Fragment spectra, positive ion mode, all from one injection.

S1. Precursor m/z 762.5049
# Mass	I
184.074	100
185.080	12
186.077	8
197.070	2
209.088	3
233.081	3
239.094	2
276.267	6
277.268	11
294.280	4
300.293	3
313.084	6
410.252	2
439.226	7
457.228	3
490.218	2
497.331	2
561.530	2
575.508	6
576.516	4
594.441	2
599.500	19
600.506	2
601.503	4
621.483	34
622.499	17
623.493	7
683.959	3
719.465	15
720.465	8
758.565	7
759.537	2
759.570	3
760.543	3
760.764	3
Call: Composition C41H74NNaO8P+; not identified further. A better scan would help confirm this. Confidence 0.91. Observed at 615 s.
Assigned peaks: 719.465 C39H69NaO8P+ loss of C2H5N | 621.483 C39H66NaO4+ | 439.226 C23H36O6P+ | 294.280 C19H36NO+ | 276.267 C17H35NNa+

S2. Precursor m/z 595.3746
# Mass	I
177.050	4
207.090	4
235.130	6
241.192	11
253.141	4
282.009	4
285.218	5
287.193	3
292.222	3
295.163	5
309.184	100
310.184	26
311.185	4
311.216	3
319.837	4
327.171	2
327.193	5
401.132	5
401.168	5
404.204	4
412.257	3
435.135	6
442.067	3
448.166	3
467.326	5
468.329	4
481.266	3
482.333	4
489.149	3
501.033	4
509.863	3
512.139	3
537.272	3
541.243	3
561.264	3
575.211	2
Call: Best ion formula, uncertain: C38H52NaO4+. Confidence 0.60. Observed at 436 s.
Assigned peaks: 467.326 C32H44NaO+ | 327.193 C19H28NaO3+ | 309.184 C21H25O2+ | 285.218 C18H30NaO+ | 235.130 C12H20NaO3+

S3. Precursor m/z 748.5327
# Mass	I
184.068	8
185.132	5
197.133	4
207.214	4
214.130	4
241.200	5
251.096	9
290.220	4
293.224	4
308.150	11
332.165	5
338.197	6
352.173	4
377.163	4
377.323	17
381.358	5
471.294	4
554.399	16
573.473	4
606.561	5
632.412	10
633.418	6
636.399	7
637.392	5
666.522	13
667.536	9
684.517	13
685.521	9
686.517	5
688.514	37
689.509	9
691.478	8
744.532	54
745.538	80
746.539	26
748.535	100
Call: Losses from the precursor: C2H4O2 to 688.514, CH2O2 + H2O to 684.517. Observed at 621 s.

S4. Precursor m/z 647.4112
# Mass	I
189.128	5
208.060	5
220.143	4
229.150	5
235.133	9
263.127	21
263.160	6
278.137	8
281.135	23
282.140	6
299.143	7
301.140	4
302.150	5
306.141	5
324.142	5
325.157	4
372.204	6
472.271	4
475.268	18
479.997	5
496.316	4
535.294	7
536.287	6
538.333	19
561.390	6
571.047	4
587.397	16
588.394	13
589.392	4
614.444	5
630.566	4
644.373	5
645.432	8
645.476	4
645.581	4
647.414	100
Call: Best ion formula, uncertain: C35H60NaO9+. Observed at 567 s.

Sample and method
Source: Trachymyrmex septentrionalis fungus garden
Acquired on: maXis
Run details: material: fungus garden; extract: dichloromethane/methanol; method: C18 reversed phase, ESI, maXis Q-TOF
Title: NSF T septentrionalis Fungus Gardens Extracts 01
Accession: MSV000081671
